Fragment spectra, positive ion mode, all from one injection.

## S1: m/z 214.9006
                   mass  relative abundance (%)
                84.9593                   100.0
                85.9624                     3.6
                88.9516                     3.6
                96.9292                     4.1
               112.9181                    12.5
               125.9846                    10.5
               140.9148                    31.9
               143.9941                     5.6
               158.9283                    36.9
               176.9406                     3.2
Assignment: Likely inorganic or metal-containing ion. Confidence 0.80. It comes off at 39 s.

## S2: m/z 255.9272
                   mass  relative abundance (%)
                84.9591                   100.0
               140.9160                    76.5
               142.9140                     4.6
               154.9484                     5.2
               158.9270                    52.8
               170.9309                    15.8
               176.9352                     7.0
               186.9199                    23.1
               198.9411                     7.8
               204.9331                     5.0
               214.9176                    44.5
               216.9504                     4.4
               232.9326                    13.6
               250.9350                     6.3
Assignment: Likely inorganic or metal-containing ion. Confidence 0.80. It comes off at 41 s.

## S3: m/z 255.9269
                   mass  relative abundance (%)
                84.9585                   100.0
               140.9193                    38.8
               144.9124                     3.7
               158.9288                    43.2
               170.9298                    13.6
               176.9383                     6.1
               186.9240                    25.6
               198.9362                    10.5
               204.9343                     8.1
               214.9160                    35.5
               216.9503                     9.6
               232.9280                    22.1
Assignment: Likely inorganic or metal-containing ion. Confidence 0.80. It comes off at 42 s.

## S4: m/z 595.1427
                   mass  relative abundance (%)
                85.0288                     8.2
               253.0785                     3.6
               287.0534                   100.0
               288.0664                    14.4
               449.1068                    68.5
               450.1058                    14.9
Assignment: C30H27O13+; most likely C30H26O13 as [M+H]+. No structure assigned. Likely class: Flavonoids. Confidence 0.71. It comes off at 343 s.
Peaks: 85.0288: C4H5O2+; 287.0534: C15H11O6+
Candidates for C30H26O13 [M+H]+, with the chance of each: 0.10 Tiliroside, O=C(C=Cc1ccc(O)cc1)OCC1OC(Oc2c(-c3ccc(O)cc3)oc3cc(O)cc(O)c3c2=O)C(O)C(O)C1O; 0.05 buddlenoid A, O=C(C=Cc1ccc(O)cc1)OCC1OC(Oc2cc(O)c3c(=O)c(O)c(-c4ccc(O)cc4)oc3c2)C(O)C(O)C1O; 0.04 O=C(C=Cc1ccc(O)cc1)OCC1OC(Oc2cc3c(O)cc(=O)cc-3oc2-c2ccc(O)c(O)c2)C(O)C(O)C1O; 0.03 7-O-(4-Hydroxycinnamoyl) astragalin, O=C(C=Cc1ccc(O)cc1)Oc1cc(O)c2c(=O)c(OC3OC(CO)C(O)C(O)C3O)c(-c3ccc(O)cc3)oc2c1; 0.78 other

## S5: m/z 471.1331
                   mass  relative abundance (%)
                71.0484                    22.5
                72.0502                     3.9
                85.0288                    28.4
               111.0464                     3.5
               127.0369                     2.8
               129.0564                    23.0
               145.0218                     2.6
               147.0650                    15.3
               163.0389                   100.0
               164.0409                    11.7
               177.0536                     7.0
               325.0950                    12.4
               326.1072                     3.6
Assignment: Likely metal adduct ion. Confidence 0.58. It comes off at 349 s.

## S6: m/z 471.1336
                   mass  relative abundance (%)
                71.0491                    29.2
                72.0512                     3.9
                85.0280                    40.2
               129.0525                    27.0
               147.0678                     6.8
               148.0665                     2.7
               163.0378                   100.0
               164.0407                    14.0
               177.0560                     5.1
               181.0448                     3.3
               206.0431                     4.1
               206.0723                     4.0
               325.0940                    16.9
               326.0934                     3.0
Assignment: Likely metal adduct ion. Confidence 0.58. It comes off at 356 s.

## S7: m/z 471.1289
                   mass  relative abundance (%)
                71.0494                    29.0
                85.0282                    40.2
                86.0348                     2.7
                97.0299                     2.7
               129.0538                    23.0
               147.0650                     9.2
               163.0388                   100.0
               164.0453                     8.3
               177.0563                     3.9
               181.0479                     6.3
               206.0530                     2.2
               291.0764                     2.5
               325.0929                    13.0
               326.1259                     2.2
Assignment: Likely metal adduct ion. Confidence 0.58. It comes off at 357 s.

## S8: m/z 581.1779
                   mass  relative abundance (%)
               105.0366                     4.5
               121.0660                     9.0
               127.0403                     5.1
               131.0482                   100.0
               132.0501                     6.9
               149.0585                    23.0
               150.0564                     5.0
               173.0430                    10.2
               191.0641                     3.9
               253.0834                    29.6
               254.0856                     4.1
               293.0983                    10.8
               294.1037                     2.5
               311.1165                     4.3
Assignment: Best ion formula, uncertain: C27H33O14+. Confidence 0.76. It comes off at 392 s.
Peaks: 121.0660: C8H9O+; 127.0403: C6H7O3+; 131.0482: C9H7O+; 149.0585: C9H9O2+; 173.0430: C7H9O5+; 253.0834: C16H13O3+

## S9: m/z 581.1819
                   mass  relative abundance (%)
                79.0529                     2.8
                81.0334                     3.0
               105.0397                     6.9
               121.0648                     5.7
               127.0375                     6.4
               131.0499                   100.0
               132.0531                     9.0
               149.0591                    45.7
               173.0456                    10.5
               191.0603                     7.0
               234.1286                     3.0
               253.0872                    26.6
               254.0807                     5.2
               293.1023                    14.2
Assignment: Best ion formula, uncertain: C27H33O14+. Confidence 0.76. It comes off at 396 s.
Peaks: 121.0648: C8H9O+; 127.0375: C6H7O3+; 131.0499: C9H7O+; 149.0591: C9H9O2+; 173.0456: C7H9O5+; 253.0872: C16H13O3+; 293.1023: C15H17O6+

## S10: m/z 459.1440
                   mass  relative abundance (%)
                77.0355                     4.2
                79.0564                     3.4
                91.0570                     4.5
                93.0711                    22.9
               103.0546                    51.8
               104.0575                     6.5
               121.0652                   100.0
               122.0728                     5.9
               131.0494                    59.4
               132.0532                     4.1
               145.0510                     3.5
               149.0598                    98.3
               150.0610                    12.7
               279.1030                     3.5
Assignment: Best ion formula, uncertain: C20H27O12+. Confidence 0.51. It comes off at 444 s.
Peaks: 93.0711: C7H9+; 103.0546: C8H7+; 121.0652: C8H9O+; 131.0494: C9H7O+; 149.0598: C9H9O2+

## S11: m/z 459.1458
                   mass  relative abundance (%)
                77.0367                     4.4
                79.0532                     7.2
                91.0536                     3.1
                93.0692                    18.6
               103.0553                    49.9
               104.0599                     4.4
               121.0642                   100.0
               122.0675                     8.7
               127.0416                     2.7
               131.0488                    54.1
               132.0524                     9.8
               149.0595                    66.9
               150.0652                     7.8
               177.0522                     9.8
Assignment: Best ion formula, uncertain: C20H27O12+. Confidence 0.51. It comes off at 466 s.
Peaks: 77.0367: C6H5+; 79.0532: C6H7+; 93.0692: C7H9+; 103.0553: C8H7+; 121.0642: C8H9O+; 131.0488: C9H7O+; 149.0595: C9H9O2+

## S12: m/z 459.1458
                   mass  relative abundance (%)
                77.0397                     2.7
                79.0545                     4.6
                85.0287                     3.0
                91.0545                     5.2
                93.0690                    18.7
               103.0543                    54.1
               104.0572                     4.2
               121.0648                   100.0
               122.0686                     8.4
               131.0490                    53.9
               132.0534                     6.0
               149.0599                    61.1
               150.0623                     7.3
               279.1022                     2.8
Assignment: Best ion formula, uncertain: C20H27O12+. Confidence 0.51. It comes off at 467 s.
Peaks: 79.0545: C6H7+; 91.0545: C7H7+; 93.0690: C7H9+; 103.0543: C8H7+; 121.0648: C8H9O+; 131.0490: C9H7O+; 149.0599: C9H9O2+

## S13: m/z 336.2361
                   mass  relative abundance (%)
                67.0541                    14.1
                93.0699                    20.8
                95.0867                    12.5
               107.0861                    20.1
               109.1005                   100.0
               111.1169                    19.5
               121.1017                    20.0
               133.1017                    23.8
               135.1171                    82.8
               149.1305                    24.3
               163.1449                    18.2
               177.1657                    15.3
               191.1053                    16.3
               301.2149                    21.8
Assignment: Best ion formula, uncertain: C16H34NO6+. This spectrum alone may not be enough to confirm it. Confidence 0.61. It comes off at 505 s.
Peaks: 67.0541: C5H7+; 93.0699: C7H9+; 95.0867: C7H11+; 107.0861: C8H11+; 109.1005: C8H13+; 111.1169: C8H15+; 121.1017: C9H13+; 133.1017: C10H13+; 135.1171: C10H15+; 149.1305: C11H17+; 177.1657: C13H21+

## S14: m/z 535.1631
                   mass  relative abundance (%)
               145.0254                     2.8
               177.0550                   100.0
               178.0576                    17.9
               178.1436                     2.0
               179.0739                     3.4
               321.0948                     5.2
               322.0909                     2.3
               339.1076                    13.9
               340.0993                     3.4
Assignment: C22H31O15+; most likely C22H30O15 as [M+H]+. No structure assigned. Confidence 0.83. It comes off at 514 s.
Peaks: 177.0550: C10H9O3+; 321.0948: C16H17O7+; 339.1076: C16H19O8+
Candidates for C22H30O15 [M+H]+, with the chance of each: 0.13 COc1ccc(C=CC(=O)OCC2OC(OCC(O)C(O)C(O)C(O)C(=O)O)C(O)C(O)C2O)cc1O (in silico); 0.87 other

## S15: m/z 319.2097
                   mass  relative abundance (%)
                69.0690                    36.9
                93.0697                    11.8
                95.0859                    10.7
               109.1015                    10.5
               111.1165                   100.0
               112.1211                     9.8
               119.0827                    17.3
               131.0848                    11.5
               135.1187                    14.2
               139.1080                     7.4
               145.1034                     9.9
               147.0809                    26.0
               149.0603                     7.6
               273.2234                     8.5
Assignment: Best ion formula, uncertain: C16H31O6+. Confidence 0.51. It comes off at 653 s.
Peaks: 69.0690: C5H9+; 93.0697: C7H9+; 95.0859: C7H11+; 109.1015: C8H13+; 111.1165: C8H15+; 131.0848: C10H11+; 147.0809: C10H11O+; 149.0603: C9H9O2+

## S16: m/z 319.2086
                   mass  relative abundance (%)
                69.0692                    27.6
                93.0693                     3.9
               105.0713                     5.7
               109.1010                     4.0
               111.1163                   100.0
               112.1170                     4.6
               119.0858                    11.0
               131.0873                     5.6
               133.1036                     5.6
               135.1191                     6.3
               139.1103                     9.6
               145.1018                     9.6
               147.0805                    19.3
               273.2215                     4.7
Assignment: Best ion formula, uncertain: C16H31O6+. Confidence 0.51. It comes off at 654 s.
Peaks: 69.0692: C5H9+; 105.0713: C8H9+; 111.1163: C8H15+; 119.0858: C9H11+; 139.1103: C9H15O+; 145.1018: C11H13+; 147.0805: C10H11O+

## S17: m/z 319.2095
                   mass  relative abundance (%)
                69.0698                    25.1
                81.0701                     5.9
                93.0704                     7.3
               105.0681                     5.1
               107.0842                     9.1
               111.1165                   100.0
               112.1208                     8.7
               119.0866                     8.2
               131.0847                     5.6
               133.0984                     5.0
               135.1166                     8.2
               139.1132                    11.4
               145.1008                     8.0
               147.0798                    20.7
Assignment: Best ion formula, uncertain: C16H31O6+. Confidence 0.51. It comes off at 654 s.
Peaks: 69.0698: C5H9+; 81.0701: C6H9+; 93.0704: C7H9+; 105.0681: C8H9+; 107.0842: C8H11+; 111.1165: C8H15+; 119.0866: C9H11+; 131.0847: C10H11+; 135.1166: C10H15+; 139.1132: C9H15O+; 145.1008: C11H13+; 147.0798: C10H11O+

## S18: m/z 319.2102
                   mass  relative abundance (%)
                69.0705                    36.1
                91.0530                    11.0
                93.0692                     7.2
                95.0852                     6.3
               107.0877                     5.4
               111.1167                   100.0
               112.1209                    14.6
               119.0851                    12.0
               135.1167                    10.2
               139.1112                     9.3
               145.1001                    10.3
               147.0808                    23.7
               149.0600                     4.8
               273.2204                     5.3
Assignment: Best ion formula, uncertain: C16H31O6+. Confidence 0.51. It comes off at 655 s.
Peaks: 69.0705: C5H9+; 91.0530: C7H7+; 93.0692: C7H9+; 95.0852: C7H11+; 111.1167: C8H15+; 119.0851: C9H11+; 135.1167: C10H15+; 139.1112: C9H15O+; 145.1001: C11H13+; 147.0808: C10H11O+; 149.0600: C9H9O2+

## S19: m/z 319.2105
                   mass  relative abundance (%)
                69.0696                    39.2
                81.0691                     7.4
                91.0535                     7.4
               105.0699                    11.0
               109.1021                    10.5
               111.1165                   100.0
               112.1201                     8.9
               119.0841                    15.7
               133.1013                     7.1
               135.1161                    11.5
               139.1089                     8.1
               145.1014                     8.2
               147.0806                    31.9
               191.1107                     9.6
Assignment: Best ion formula, uncertain: C16H31O6+. Confidence 0.51. It comes off at 656 s.
Peaks: 69.0696: C5H9+; 81.0691: C6H9+; 91.0535: C7H7+; 105.0699: C8H9+; 109.1021: C8H13+; 111.1165: C8H15+; 119.0841: C9H11+; 133.1013: C10H13+; 135.1161: C10H15+; 145.1014: C11H13+; 147.0806: C10H11O+

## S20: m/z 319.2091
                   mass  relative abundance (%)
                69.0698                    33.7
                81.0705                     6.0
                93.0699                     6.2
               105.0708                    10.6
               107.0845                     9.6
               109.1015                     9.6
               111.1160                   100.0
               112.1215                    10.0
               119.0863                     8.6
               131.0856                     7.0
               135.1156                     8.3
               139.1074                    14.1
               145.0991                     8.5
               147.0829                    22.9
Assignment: Best ion formula, uncertain: C16H31O6+. Confidence 0.51. It comes off at 657 s.
Peaks: 69.0698: C5H9+; 81.0705: C6H9+; 93.0699: C7H9+; 105.0708: C8H9+; 107.0845: C8H11+; 109.1015: C8H13+; 111.1160: C8H15+; 119.0863: C9H11+; 131.0856: C10H11+; 135.1156: C10H15+

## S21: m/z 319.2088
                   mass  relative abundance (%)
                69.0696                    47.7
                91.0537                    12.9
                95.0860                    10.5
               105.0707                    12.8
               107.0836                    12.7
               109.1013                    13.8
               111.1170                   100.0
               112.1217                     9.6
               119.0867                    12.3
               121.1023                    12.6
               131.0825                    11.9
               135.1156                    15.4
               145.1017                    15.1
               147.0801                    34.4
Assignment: Best ion formula, uncertain: C16H31O6+. Confidence 0.51. It comes off at 870 s.
Peaks: 69.0696: C5H9+; 91.0537: C7H7+; 95.0860: C7H11+; 105.0707: C8H9+; 107.0836: C8H11+; 109.1013: C8H13+; 111.1170: C8H15+; 119.0867: C9H11+; 121.1023: C9H13+; 135.1156: C10H15+; 145.1017: C11H13+; 147.0801: C10H11O+

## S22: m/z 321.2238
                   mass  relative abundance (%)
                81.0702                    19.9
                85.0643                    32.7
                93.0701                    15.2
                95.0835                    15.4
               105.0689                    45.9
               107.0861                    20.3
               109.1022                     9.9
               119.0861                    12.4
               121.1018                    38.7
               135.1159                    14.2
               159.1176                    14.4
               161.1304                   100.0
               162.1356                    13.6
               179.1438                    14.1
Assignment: Best ion formula, uncertain: C16H33O6+. This spectrum alone may not be enough to confirm it. Confidence 0.53. It comes off at 1088 s.
Peaks: 81.0702: C6H9+; 85.0643: C5H9O+; 93.0701: C7H9+; 105.0689: C8H9+; 107.0861: C8H11+; 109.1022: C8H13+; 119.0861: C9H11+; 121.1018: C9H13+; 135.1159: C10H15+; 159.1176: C12H15+; 161.1304: C12H17+

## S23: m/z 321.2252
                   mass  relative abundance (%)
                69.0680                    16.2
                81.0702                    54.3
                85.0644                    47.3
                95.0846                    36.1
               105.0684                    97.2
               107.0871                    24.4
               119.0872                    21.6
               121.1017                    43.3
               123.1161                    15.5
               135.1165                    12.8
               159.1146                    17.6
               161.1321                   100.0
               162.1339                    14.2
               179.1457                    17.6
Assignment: Best ion formula, uncertain: C16H33O6+. This spectrum alone may not be enough to confirm it. Confidence 0.64. It comes off at 1088 s.
Peaks: 69.0680: C5H9+; 81.0702: C6H9+; 85.0644: C5H9O+; 95.0846: C7H11+; 105.0684: C8H9+; 107.0871: C8H11+; 119.0872: C9H11+; 121.1017: C9H13+; 123.1161: C9H15+; 135.1165: C10H15+; 161.1321: C12H17+

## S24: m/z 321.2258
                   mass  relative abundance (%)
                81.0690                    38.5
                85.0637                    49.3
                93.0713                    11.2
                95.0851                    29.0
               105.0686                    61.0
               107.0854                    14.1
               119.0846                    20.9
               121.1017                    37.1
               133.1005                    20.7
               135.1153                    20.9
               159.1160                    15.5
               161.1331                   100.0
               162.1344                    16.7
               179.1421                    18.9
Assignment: Best ion formula, uncertain: C16H33O6+. This spectrum alone may not be enough to confirm it. Confidence 0.71. It comes off at 1108 s.
Peaks: 81.0690: C6H9+; 85.0637: C5H9O+; 93.0713: C7H9+; 95.0851: C7H11+; 105.0686: C8H9+; 107.0854: C8H11+; 119.0846: C9H11+; 121.1017: C9H13+; 133.1005: C10H13+; 135.1153: C10H15+; 159.1160: C12H15+; 161.1331: C12H17+

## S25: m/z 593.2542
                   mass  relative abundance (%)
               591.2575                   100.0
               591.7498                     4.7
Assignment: Best ion formula, uncertain: C31H37N4O8+. A better scan would help confirm this. It comes off at 1261 s.

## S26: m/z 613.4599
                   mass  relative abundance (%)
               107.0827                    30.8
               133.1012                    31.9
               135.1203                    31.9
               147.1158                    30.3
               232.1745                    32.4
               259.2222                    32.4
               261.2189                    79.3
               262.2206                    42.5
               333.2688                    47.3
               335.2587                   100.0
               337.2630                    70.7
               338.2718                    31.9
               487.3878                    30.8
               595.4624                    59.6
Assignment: Best ion formula, uncertain: C37H61N2O5+. A better scan would help confirm this. Confidence 0.74. It comes off at 1406 s.
Peaks: 107.0827: C3H11N2O2+; 133.1012: C10H13+; 147.1158: C11H15+; 335.2587: C21H35O3+; 337.2630: C23H33N2+

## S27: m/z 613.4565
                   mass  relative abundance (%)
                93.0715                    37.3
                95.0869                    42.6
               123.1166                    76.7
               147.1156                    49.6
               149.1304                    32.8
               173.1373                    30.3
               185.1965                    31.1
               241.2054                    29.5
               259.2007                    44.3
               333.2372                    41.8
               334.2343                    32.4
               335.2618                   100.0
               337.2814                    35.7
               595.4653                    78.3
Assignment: Best ion formula, uncertain: C37H61N2O5+. A better scan would help confirm this. Confidence 0.79. It comes off at 1406 s.
Peaks: 93.0715: C7H9+; 95.0869: C7H11+; 123.1166: C9H15+; 147.1156: C11H15+; 259.2007: C13H27N2O3+; 333.2372: C16H33N2O5+; 334.2343: C20H32NO3+; 337.2814: C20H37N2O2+

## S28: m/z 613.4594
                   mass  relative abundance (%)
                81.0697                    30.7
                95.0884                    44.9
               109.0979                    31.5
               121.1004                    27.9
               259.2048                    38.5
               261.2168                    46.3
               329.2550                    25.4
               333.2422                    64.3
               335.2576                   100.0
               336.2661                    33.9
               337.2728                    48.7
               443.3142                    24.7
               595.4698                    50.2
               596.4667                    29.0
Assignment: Best ion formula, uncertain: C37H61N2O5+. A better scan would help confirm this. Confidence 0.78. It comes off at 1407 s.
Peaks: 81.0697: C6H9+; 121.1004: C9H13+; 259.2048: C18H27O+; 261.2168: C13H29N2O3+; 333.2422: C21H33O3+; 336.2661: C24H34N+; 443.3142: C28H43O4+

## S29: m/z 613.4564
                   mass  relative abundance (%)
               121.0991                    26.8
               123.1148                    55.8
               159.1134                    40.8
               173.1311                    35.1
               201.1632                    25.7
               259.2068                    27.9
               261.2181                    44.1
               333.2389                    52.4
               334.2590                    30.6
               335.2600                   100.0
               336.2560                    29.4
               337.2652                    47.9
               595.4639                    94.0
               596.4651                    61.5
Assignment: Best ion formula, uncertain: C37H61N2O5+. A better scan would help confirm this. Confidence 0.79. It comes off at 1407 s.
Peaks: 123.1148: C9H15+; 159.1134: C7H15N2O2+; 173.1311: C13H17+; 201.1632: C15H21+; 259.2068: C18H27O+; 334.2590: C17H36NO5+; 335.2600: C21H35O3+; 337.2652: C23H33N2+

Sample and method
Organism or sample type: Eremophila arenaria
Instrument: micrOTOF-Q II
Run details: phylogenetic clade: h; material: leaf extract; setting: eremean
Data set: Plant tribe Myoporeae: 291 species and subspecies
Keywords: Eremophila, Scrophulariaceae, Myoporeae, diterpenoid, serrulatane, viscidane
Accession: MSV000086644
